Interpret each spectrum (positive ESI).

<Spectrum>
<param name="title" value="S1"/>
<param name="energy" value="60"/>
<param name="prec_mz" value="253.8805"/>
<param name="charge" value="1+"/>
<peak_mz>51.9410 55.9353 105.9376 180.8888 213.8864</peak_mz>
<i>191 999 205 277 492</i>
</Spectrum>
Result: Likely inorganic or metal-containing ion. tR 125 s.

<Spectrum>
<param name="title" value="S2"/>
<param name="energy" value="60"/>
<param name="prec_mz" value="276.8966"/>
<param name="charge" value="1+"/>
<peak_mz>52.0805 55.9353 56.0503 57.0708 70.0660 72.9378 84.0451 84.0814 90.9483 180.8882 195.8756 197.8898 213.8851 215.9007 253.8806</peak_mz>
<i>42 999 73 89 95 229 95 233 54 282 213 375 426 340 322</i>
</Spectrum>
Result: Likely inorganic or metal-containing ion. tR 119 s.

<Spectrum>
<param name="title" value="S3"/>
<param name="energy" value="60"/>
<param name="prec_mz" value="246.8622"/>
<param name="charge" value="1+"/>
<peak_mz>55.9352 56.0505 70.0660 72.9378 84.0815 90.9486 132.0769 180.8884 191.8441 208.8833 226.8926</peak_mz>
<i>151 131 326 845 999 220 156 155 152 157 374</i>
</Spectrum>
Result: Likely inorganic or metal-containing ion. A better scan would help confirm this. tR 122 s.

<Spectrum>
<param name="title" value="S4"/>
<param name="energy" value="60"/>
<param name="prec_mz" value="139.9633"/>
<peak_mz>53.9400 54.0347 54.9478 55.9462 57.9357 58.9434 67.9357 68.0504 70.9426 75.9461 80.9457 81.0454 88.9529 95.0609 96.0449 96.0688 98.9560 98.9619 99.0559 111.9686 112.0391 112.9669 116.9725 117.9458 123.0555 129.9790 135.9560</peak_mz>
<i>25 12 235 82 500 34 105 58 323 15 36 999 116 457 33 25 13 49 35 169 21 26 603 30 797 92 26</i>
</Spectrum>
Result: Likely inorganic or metal-containing ion. tR 127 s.

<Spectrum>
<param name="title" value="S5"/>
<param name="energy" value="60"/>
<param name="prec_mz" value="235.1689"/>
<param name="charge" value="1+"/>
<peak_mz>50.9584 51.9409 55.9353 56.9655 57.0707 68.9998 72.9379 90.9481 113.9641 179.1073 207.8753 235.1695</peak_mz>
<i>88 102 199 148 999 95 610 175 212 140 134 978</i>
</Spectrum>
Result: C15H23O2+; most likely C15H22O2 as [M+H]+. No structure assigned. tR 123 s.

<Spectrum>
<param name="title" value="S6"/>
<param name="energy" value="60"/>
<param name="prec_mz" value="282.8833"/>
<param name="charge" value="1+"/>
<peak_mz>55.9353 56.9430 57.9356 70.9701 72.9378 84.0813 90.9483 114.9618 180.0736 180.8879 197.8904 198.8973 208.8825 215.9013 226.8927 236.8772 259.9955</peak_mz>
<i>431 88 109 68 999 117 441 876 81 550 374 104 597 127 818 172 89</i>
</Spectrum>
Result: Likely inorganic or metal-containing ion. tR 120 s.

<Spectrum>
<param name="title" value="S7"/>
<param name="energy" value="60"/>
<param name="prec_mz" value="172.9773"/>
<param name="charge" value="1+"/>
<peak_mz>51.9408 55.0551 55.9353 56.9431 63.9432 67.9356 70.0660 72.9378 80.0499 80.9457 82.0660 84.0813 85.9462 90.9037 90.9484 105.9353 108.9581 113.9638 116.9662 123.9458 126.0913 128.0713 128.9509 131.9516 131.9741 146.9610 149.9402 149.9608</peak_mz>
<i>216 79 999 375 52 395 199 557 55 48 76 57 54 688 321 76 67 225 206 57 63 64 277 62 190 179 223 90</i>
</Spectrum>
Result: Likely inorganic or metal-containing ion. tR 129 s.

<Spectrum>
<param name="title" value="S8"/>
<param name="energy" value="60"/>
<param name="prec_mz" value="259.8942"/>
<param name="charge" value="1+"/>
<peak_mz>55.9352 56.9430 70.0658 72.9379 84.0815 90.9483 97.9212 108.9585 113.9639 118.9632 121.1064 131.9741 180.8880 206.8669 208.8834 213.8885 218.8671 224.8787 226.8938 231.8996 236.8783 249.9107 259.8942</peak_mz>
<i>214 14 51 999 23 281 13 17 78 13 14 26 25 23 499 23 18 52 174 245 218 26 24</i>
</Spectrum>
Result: Likely inorganic or metal-containing ion. tR 120 s.

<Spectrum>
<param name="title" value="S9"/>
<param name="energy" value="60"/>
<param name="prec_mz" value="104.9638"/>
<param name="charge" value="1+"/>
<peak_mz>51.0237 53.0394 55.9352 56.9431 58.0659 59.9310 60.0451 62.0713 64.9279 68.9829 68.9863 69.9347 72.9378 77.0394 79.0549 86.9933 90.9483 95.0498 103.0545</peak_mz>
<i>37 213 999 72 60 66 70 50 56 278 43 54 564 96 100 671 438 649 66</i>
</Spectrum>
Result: Mass differences fit CH4O to 72.9378. tR 125 s.

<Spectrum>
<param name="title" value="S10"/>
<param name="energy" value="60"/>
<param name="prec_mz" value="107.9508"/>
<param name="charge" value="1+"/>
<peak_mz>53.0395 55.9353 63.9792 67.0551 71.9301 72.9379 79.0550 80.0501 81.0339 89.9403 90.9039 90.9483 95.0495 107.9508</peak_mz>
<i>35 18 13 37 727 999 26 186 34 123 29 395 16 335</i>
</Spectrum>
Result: Likely inorganic or metal-containing ion. tR 129 s.

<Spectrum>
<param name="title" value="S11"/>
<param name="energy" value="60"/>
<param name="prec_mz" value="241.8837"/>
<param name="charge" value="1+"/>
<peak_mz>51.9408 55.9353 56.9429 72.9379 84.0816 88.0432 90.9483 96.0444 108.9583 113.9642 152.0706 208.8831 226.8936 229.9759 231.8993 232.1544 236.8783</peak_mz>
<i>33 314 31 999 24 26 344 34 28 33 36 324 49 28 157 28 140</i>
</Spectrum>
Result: Likely inorganic or metal-containing ion. tR 120 s.

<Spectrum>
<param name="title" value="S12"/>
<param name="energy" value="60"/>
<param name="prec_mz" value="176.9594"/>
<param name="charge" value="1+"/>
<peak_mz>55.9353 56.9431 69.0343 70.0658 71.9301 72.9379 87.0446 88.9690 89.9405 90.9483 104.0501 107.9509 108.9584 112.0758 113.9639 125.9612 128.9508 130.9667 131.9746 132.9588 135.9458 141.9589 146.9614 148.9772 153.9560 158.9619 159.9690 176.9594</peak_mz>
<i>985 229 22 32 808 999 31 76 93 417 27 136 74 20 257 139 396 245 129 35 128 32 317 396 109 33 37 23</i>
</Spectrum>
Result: Likely inorganic or metal-containing ion. tR 127 s.

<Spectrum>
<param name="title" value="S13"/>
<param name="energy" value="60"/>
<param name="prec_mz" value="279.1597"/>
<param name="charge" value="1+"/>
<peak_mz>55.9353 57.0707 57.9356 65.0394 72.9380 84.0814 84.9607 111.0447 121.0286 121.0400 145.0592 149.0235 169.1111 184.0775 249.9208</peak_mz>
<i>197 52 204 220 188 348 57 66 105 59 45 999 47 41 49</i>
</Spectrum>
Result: Fragments with one fitting formula: 149.0235 C8H5O3+, 121.0286 C7H5O2+, 111.0447 C6H7O2+, 84.0814 C5H10N+. Commonly read as 149.0235 (phthalate), 84.0814 (lysine or pipecolate immonium), though other structures fit. tR 117 s.

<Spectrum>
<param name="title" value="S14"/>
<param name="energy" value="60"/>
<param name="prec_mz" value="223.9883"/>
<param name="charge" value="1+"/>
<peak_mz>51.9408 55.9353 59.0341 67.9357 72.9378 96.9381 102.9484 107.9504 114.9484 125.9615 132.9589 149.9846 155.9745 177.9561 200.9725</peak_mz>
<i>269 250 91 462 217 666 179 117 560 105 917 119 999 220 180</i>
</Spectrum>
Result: Likely inorganic or metal-containing ion. tR 123 s.

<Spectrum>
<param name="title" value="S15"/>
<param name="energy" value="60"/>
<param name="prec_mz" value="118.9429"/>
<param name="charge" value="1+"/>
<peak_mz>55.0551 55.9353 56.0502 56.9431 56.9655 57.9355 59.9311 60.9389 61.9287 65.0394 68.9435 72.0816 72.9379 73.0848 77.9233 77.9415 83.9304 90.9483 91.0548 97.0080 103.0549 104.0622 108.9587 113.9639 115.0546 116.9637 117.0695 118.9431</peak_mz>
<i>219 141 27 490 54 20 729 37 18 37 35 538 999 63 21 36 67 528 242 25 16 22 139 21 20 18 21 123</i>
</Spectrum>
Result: Likely inorganic or metal-containing ion. tR 129 s.

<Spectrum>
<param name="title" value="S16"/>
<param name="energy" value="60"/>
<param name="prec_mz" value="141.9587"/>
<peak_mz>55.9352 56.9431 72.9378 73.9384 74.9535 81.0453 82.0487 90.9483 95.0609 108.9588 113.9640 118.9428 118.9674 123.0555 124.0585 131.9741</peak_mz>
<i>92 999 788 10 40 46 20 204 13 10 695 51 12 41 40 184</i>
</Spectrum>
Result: Likely inorganic or metal-containing ion. tR 124 s.

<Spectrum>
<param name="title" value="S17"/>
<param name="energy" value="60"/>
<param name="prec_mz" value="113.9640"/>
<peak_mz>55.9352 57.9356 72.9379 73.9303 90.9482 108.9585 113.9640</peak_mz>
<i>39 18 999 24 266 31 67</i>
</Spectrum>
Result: Probably not a sample metabolite as such: iron adduct ion, FeC2H4NO+. tR 125 s.

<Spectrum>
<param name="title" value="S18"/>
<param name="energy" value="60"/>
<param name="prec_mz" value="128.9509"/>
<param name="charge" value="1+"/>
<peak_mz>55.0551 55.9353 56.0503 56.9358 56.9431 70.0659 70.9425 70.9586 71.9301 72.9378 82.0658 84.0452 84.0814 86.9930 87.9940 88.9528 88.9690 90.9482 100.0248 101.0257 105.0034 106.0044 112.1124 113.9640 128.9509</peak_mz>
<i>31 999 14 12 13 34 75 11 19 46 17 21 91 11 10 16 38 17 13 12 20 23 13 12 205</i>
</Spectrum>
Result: Likely inorganic or metal-containing ion. tR 114 s.

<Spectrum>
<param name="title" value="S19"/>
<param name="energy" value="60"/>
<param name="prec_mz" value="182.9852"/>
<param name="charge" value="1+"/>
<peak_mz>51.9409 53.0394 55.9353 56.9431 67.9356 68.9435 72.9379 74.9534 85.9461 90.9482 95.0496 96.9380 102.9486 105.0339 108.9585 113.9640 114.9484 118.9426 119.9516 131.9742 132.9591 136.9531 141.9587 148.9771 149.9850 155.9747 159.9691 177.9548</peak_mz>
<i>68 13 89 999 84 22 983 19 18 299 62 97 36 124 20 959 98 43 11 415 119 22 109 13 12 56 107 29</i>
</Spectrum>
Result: Likely inorganic or metal-containing ion. tR 120 s.

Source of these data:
Source: Rattus norvegicus
MS platform: Thermo Q Exactive Orbitrap
Health: CCl4-induced liver fibrosis
Dose: 100 mg/kg body weight
Material: feces
Time: 2 weeks
This injection: chromatography: Reversed phase; ACQUITY UPLC HSS T3 (100 x 2.1mm, 1.8um); sample source: Sily
Data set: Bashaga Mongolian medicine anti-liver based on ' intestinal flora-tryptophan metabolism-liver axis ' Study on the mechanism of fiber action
